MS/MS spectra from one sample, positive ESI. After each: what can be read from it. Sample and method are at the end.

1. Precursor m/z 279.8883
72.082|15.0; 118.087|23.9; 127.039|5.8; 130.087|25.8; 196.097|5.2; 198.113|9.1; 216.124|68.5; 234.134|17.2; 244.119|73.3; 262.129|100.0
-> Small ions: 72.082 C4H10N+. tR 2.4 min.

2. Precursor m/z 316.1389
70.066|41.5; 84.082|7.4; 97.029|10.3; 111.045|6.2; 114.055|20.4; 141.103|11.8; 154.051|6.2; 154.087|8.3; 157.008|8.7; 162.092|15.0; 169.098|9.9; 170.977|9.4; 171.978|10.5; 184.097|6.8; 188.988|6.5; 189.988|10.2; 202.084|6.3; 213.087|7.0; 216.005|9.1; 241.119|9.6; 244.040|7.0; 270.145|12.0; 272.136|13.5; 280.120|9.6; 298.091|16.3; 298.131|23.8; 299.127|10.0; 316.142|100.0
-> Losses from the precursor: 2 H2O to 280.120, C5H8O4 to 184.097, C6H10O5 to 154.087. Small ions: 169.098 C8H13N2O2+, 154.087 C8H12NO2+, 154.051 C7H8NO3+, 141.103 C7H13N2O+, 114.055 C5H8NO2+, 111.045 C6H7O2+, 97.029 C5H5O2+, 84.082 C5H10N+, 70.066 C4H8N+. Possible markers: 84.082 (lysine or pipecolate immonium), 70.066 (proline immonium). tR 2.4 min.

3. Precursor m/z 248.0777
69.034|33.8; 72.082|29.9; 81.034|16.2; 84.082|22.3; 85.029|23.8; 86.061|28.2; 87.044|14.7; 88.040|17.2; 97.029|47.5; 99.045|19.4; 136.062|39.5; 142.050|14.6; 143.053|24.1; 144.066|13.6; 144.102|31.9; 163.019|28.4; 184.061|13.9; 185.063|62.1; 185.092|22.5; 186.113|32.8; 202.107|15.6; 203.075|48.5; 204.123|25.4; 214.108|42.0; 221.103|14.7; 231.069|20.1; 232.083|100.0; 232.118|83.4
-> Small ions: 144.102 C7H14NO2+, 144.066 C6H10NO3+, 136.062 C5H6N5+, 99.045 C5H7O2+, 97.029 C5H5O2+, 88.040 C3H6NO2+, 87.044 C4H7O2+, 86.061 C4H8NO+, 85.029 C4H5O2+, 84.082 C5H10N+, 81.034 C5H5O+, 72.082 C4H10N+, 69.034 C4H5O+. Possible markers: 136.062 (protonated adenine), 84.082 (lysine or pipecolate immonium). tR 2.4 min.

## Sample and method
Source given for the study: cereal vinegar sediment (food)
MS platform: Q Exactive HF-X
Sample: extract: 80% methanol; material: cereal vinegar sediment; method: positive mode, HSS T3, Q Exactive HF-X
Title: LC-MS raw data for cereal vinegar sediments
